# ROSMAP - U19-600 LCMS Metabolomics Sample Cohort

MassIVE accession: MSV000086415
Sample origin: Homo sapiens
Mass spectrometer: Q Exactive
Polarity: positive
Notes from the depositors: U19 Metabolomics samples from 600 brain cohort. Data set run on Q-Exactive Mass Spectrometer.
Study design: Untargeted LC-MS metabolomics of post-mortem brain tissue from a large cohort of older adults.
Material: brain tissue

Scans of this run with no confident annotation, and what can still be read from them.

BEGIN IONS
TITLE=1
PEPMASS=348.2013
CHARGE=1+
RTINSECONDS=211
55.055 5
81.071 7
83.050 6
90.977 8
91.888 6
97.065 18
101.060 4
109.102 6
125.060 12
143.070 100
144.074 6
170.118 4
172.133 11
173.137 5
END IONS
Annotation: Ion formula probably C16H30NO7+.
Annotated peaks: 172.133 = C9H18NO2+ (loss of C7H12O5); 170.118 = C9H16NO2+ (loss of C7H14O5); 143.070 = C7H11O3+; 125.060 = C7H9O2+; 109.102 = C8H13+; 101.060 = C5H9O2+; 97.065 = C6H9O+; 83.050 = C5H7O+; 81.071 = C6H9+; 55.055 = C4H7+

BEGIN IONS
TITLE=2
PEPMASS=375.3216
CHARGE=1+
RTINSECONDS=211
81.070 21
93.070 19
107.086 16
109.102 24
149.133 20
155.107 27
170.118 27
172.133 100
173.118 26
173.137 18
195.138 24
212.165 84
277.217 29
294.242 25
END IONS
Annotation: Small ions: 173.118 C9H17O3+, 172.133 C9H18NO2+, 170.118 C9H16NO2+, 155.107 C9H15O2+, 149.133 C11H17+, 109.102 C8H13+, 107.086 C8H11+, 93.070 C7H9+, 81.070 C6H9+. Ranked ion formulas (unconfirmed): C20H43N2O4+ 0.44.

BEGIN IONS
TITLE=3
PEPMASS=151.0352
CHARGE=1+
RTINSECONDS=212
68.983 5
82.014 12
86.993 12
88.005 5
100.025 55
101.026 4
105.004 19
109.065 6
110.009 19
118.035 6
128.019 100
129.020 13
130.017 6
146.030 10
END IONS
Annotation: Probably not a sample metabolite as such: magnesium adduct ion, MgC5H7N2O2+.

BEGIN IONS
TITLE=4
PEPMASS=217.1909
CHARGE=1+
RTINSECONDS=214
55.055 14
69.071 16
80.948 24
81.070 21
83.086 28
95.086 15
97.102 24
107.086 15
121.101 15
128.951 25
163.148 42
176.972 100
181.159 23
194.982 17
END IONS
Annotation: Ion formula probably C11H25N2O2+. This ion alone may not settle the call. Some main peaks are unassigned, so the spectrum may be mixed.

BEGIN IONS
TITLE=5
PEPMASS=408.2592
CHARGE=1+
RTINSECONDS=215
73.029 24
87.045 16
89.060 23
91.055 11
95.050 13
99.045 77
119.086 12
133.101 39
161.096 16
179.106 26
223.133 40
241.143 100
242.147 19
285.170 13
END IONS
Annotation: C19H38NO8+; most likely C19H34O8 as [M+NH4]+. No structure assigned. This scan alone may not settle the call.
Annotated peaks: 223.133 = C13H19O3+ (loss of C6H19NO5); 179.106 = C11H15O2+; 161.096 = C11H13O+; 133.101 = C10H13+; 119.086 = C9H11+; 99.045 = C5H7O2+; 95.050 = C6H7O+; 91.055 = C7H7+; 89.060 = C4H9O2+; 87.045 = C4H7O2+; 73.029 = C3H5O2+

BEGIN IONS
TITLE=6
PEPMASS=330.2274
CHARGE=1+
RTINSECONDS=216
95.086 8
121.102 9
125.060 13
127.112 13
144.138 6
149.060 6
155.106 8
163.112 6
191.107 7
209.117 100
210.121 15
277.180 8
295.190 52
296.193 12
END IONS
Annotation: C17H32NO5+; most likely C17H28O5 as [M+NH4]+. No structure assigned. Some main peaks are unassigned, so the spectrum may be mixed.

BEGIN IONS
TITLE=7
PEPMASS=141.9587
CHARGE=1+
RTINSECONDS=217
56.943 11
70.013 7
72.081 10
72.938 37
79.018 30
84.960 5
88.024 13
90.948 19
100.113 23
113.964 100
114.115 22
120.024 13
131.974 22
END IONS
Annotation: Probably not a sample metabolite as such: iron adduct ion, FeC3H4NO2+. This scan alone may not settle the call.

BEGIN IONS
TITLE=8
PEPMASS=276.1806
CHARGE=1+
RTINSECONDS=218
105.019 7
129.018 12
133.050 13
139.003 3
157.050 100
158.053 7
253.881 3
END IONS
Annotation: Ion formula probably C13H26NO5+. This scan alone may not settle the call. Some main peaks are unassigned, so the spectrum may be mixed.
